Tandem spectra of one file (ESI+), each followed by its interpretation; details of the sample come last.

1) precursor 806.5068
[806.5089, 100] precursor / [588.3411, 16] C33H47N3NaO5+ / [370.1739, 22] C18H25N3NaO4+ / [241.1566, 4] C15H22NaO+ / [219.1746, 4] C15H23O+ / [152.0069, 5] C3H3N3NaO3+
-> Tentatively CC(C)Cc1cc(Cn2c(=O)n(Cc3cc(CC(C)C)c(O)c(C(C)(C)C)c3)c(=O)n(Cc3cc(CC(C)C)c(O)c(C(C)(C)C)c3)c2=O)cc(C(C)(C)C)c1O or a related isomer (C48H69N3O6, [M+Na]+). Likely class: Benzene and substituted derivatives. Estimated probability 0.51. tR 14.6 min.
Possible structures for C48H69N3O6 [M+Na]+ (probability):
Irganox 3114, CC(C)(C)c1cc(Cn2c(=O)n(Cc3cc(C(C)(C)C)c(O)c(C(C)(C)C)c3)c(=O)n(Cc3cc(C(C)(C)C)c(O)c(C(C)(C)C)c3)c2=O)cc(C(C)(C)C)c1O: 0.30
CC(C)Cc1cc(Cn2c(=O)n(Cc3cc(CC(C)C)c(O)c(C(C)(C)C)c3)c(=O)n(Cc3cc(CC(C)C)c(O)c(C(C)(C)C)c3)c2=O)cc(C(C)(C)C)c1O: 0.03
something else: 0.67

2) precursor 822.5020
[822.5036, 100] precursor / [766.4409, 9] C44H61N3NaO7+ loss of C4H8 / [765.4346, 3] / [604.3367, 14] C33H47N3NaO6+ / [601.3495, 5] / [586.3259, 33] C33H45N3NaO5+ / [386.1693, 15] C18H25N3NaO5+ / [382.1745, 5] C19H25N3NaO4+ / [370.1744, 3] C18H25N3NaO4+ / [368.1584, 24] C18H23N3NaO4+ / [325.1526, 6] C17H22N2NaO3+ / [282.1467, 3] C16H21NNaO2+ / [219.1747, 13] C15H23O+ / [164.0070, 6] C4H3N3NaO3+
-> Likely formula C48H69N3O7 ([M+Na]+, ion C48H69N3NaO7+). Estimated probability 0.89. tR 13.7 min.
Possible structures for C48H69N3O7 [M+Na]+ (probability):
CC(C)(C)c1cc(Cn2c(=O)n(Cc3cc(C(C)(C)C)c(O)c(C(C)(C)C)c3)c(=O)n(Cc3cc(C(C)(C)C)c(O)c(C(C)(C)CO)c3)c2=O)cc(C(C)(C)C)c1O (in silico): 0.07
CC(C)(C)c1cc(Cn2c(=O)n(Cc3cc(C(C)(C)C)c(O)c(C(C)(C)C)c3)c(=O)n(C(O)c3cc(C(C)(C)C)c(O)c(C(C)(C)C)c3)c2=O)cc(C(C)(C)C)c1O (in silico): 0.04
CC(C)(C)c1cc(Cn2c(=O)n(Cc3cc(C(C)(C)C)c(O)c(C(C)(C)C)c3)c(=O)n(Cc3cc(C(C)(C)C)c(O)c(C(C)(C)C)c3O)c2=O)cc(C(C)(C)C)c1O (in silico): 0.04
something else: 0.85

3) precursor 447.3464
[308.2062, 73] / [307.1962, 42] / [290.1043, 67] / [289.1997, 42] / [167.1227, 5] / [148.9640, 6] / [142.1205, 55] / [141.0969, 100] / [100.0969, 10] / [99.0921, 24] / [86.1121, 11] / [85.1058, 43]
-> Tentative composition C28H47O4+. This scan alone may not settle the call. Some main peaks are unassigned, so the spectrum may be mixed. tR 15.0 min.

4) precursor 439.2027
[439.2027, 55] precursor / [383.1405, 100] C22H24O4P+ loss of C4H8 / [327.0779, 62] C18H16O4P+
-> Likely formula C26H31O4P ([M+H]+, ion C26H32O4P+). Estimated probability 0.78. tR 15.3 min.
Possible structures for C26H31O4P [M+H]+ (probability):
bis(4-tert-butylphenyl) phenyl phosphate, CC(C)(C)c1ccc(OP(=O)(Oc2ccccc2)Oc2ccc(C(C)(C)C)cc2)cc1: 0.30
bis(2-tert-butylphenyl) phenyl phosphate, CC(C)(C)c1ccccc1OP(=O)(Oc1ccccc1)Oc1ccccc1C(C)(C)C: 0.12
(2,4-ditert-butylphenyl) diphenyl phosphate, CC(C)(C)c1ccc(OP(=O)(Oc2ccccc2)Oc2ccccc2)c(C(C)(C)C)c1: 0.03
something else: 0.55

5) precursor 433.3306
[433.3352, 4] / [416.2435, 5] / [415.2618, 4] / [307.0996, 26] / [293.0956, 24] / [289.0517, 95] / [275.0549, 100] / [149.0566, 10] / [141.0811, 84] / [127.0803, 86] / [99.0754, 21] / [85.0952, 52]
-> Tentative composition C27H45O4+. This scan alone may not settle the call. Some main peaks are unassigned, so the spectrum may be mixed. tR 14.5 min.

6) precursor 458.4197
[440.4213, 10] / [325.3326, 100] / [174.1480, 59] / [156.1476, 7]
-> Composition C27H56NO4+; not identified further. This scan alone may not settle the call. tR 14.6 min.

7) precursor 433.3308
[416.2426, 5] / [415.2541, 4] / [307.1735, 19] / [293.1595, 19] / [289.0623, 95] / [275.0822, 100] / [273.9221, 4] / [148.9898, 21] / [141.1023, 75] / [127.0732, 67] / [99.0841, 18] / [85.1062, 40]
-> Tentative composition C27H45O4+. This scan alone may not settle the call. Some main peaks are unassigned, so the spectrum may be mixed. tR 14.9 min.

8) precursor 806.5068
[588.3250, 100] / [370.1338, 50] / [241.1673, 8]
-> Tentative composition C48H69N3NaO6+. This scan alone may not settle the call. tR 14.6 min.

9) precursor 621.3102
[621.3102, 100] precursor / [565.2480, 10] C29H43O7P2+ loss of C4H8 / [535.2375, 4] C28H41O6P2+ loss of C5H10O / [509.1859, 24] C25H35O7P2+ / [453.1234, 10] C21H27O7P2+ / [433.1544, 13] C19H31O7P2+ / [377.0917, 9] C15H23O7P2+ / [335.1774, 8] C19H28O3P+ / [321.0287, 3] C11H15O7P2+ / [279.1148, 10] C15H20O3P+ / [271.2058, 13] C19H27O+ / [223.0522, 7] C11H12O3P+ / [215.1434, 6] C15H19O+ / [117.0100, 8]
-> [M+H]+ of C33H50O7P2; best candidate, uncertain: CC(C)(C)c1ccc(OP2OCC3(CO2)COP(=O)(Oc2ccc(C(C)(C)C)cc2C(C)(C)C)OC3)c(C(C)(C)C)c1. Estimated probability 0.55. tR 13.2 min.
Possible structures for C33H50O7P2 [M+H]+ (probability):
CC(C)(C)c1ccc(OP2OCC3(CO2)COP(=O)(Oc2ccc(C(C)(C)C)cc2C(C)(C)C)OC3)c(C(C)(C)C)c1: 0.55
something else: 0.45

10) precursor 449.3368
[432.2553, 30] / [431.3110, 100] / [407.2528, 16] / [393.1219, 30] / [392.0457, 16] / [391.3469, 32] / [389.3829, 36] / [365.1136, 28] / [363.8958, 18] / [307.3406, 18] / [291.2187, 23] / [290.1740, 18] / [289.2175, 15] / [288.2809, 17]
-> Tentative composition C26H45N2O4+. This scan alone may not settle the call. tR 13.1 min.

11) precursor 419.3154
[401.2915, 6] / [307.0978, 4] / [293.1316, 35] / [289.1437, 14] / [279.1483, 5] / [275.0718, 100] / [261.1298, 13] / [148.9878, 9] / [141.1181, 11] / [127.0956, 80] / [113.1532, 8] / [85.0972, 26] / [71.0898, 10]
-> Composition C26H43O4+; not identified further. This scan alone may not settle the call. Some main peaks are unassigned, so the spectrum may be mixed. tR 13.4 min.

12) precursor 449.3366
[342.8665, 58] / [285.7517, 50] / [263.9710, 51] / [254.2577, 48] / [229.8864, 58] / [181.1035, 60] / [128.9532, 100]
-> Tentative composition C26H45N2O4+. This scan alone may not settle the call. tR 13.5 min.

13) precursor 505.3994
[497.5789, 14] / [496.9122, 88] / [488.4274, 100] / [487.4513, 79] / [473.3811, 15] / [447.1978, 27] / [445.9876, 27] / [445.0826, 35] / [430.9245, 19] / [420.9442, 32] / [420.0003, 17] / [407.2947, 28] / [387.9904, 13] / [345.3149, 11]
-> Tentative composition C30H53N2O4+. This scan alone may not settle the call. Some main peaks are unassigned, so the spectrum may be mixed. tR 15.0 min.

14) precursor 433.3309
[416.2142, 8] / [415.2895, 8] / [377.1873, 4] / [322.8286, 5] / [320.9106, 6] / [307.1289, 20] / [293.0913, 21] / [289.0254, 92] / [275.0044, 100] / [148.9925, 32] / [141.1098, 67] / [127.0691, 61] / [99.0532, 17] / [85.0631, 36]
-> Tentative composition C27H45O4+. This scan alone may not settle the call. Some main peaks are unassigned, so the spectrum may be mixed. tR 15.6 min.

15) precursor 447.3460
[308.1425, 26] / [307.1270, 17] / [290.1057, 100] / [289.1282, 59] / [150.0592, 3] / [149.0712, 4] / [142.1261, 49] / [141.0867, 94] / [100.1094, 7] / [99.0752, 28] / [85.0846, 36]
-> Tentative composition C28H47O4+. This scan alone may not settle the call. Some main peaks are unassigned, so the spectrum may be mixed. tR 15.5 min.

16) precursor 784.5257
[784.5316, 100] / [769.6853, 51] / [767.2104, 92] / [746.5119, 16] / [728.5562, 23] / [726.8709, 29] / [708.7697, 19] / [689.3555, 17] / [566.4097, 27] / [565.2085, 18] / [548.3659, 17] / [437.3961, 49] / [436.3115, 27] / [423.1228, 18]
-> Tentative composition C48H70N3O6+. This ion alone may not settle the call. Some main peaks are unassigned, so the spectrum may be mixed. tR 14.5 min.

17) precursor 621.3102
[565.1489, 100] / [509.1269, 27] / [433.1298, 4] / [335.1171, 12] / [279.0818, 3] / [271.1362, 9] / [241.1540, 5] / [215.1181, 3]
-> Composition C33H51O7P2+; not identified further. This scan alone may not settle the call. Some main peaks are unassigned, so the spectrum may be mixed. tR 13.2 min.

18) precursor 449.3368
[354.2792, 24] C24H36NO+ loss of C2H9NO3 / [278.2175, 21] / [273.0264, 20] / [225.2338, 19] C14H29N2+ / [201.9099, 22] / [192.0802, 19] C14H10N+ / [177.0692, 27] C14H9+ / [163.1503, 27] / [128.9538, 40] / [121.0871, 100] C5H13O3+ / [107.9658, 19] / [98.9968, 21]
-> Tentative composition C26H45N2O4+. This scan alone may not settle the call. Estimated probability 0.81. tR 13.3 min.

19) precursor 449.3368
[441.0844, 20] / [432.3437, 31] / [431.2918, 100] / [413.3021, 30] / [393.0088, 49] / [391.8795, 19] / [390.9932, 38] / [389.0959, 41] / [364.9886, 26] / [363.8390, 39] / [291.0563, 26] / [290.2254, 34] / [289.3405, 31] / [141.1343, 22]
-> Tentative composition C26H45N2O4+. This scan alone may not settle the call. Some main peaks are unassigned, so the spectrum may be mixed. tR 13.3 min.

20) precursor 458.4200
[440.4150, 5] / [325.3096, 100] C21H41O2+ / [174.1082, 14]
-> Tentative composition C27H56NO4+. Estimated probability 0.89. tR 14.3 min.

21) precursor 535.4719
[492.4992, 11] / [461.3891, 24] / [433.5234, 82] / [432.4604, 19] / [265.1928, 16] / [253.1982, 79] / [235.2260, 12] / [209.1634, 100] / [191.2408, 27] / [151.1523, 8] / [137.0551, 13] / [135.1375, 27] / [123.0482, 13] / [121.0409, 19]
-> Composition C34H63O4+; not identified further. This scan alone may not settle the call. tR 13.9 min.

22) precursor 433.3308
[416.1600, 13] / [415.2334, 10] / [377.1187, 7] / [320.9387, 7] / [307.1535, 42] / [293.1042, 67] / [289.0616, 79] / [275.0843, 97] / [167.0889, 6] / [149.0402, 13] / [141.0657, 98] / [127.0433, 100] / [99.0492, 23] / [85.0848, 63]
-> Tentative composition C27H45O4+. This scan alone may not settle the call. Some main peaks are unassigned, so the spectrum may be mixed. tR 14.1 min.

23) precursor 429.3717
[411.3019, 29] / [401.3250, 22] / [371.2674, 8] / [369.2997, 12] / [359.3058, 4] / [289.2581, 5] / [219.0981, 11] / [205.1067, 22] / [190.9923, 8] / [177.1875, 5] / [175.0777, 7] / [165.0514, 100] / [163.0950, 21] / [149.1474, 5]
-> Composition C29H49O2+; not identified further. This scan alone may not settle the call. Some main peaks are unassigned, so the spectrum may be mixed. tR 15.4 min.

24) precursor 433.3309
[377.3401, 3] / [210.9510, 3] / [208.9529, 3] / [149.0234, 100] C8H5O3+ / [128.9533, 3] / [98.9840, 21]
-> Tentative composition C27H45O4+. Estimated probability 0.58. tR 15.5 min.
Possible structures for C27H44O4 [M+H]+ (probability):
2-O-decyl 1-O-nonyl benzene-1,2-dicarboxylate, CCCCCCCCCCOC(=O)c1ccccc1C(=O)OCCCCCCCCC: 0.16
something else: 0.84

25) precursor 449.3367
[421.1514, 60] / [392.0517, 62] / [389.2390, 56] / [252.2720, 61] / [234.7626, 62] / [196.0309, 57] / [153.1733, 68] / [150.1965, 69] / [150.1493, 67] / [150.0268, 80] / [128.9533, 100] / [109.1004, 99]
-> Tentative composition C26H45N2O4+. This scan alone may not settle the call. tR 14.1 min.

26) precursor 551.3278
[495.2658, 16] C30H40O4P+ loss of C4H8 / [439.2030, 100] C26H32O4P+ / [383.1406, 29] C22H24O4P+ / [327.0779, 3]
-> [M+H]+ of C34H47O4P; best candidate, uncertain: bis(2,4-ditert-butylphenyl) phenyl phosphate, CC(C)(C)c1ccc(OP(=O)(Oc2ccccc2)Oc2ccc(C(C)(C)C)cc2C(C)(C)C)c(C(C)(C)C)c1. Likely class: Organic phosphoric acids and derivatives. Estimated probability 0.55. tR 15.2 min.
Possible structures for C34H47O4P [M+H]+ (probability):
bis(2,4-ditert-butylphenyl) phenyl phosphate, CC(C)(C)c1ccc(OP(=O)(Oc2ccccc2)Oc2ccc(C(C)(C)C)cc2C(C)(C)C)c(C(C)(C)C)c1: 0.55
something else: 0.45

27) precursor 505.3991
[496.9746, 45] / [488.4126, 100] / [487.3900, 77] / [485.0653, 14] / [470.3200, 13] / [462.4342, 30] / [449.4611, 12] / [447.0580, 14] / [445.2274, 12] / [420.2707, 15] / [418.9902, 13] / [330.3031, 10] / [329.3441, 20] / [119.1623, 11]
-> Tentative composition C30H53N2O4+. This scan alone may not settle the call. Some main peaks are unassigned, so the spectrum may be mixed. tR 15.5 min.

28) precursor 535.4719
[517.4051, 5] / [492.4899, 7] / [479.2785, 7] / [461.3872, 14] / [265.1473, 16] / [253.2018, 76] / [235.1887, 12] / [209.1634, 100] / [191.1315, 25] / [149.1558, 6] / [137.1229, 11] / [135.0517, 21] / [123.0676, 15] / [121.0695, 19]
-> Composition C34H63O4+; not identified further. This scan alone may not settle the call. tR 13.7 min.

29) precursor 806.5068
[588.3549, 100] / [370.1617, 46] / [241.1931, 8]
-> Likely formula C48H69N3O6 ([M+Na]+, ion C48H69N3NaO6+). Likely class: Benzene and substituted derivatives. This scan alone may not settle the call. Estimated probability 0.75. tR 14.4 min.
Possible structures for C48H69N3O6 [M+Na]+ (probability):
Irganox 3114, CC(C)(C)c1cc(Cn2c(=O)n(Cc3cc(C(C)(C)C)c(O)c(C(C)(C)C)c3)c(=O)n(Cc3cc(C(C)(C)C)c(O)c(C(C)(C)C)c3)c2=O)cc(C(C)(C)C)c1O: 0.30
something else: 0.70

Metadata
Sample origin: Homo sapiens
Mass spectrometer: LTQ Velos ETD
This injection: method: LC-MS/MS lipidomics, positive mode; material: cerebrospinal fluid; clinical group: reference population, no known metabolic disease
Project: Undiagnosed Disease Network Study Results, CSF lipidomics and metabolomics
Keywords: metabolomics, lipidomics, rare disease, cerebrospinal fluid, undiagnosed diseases
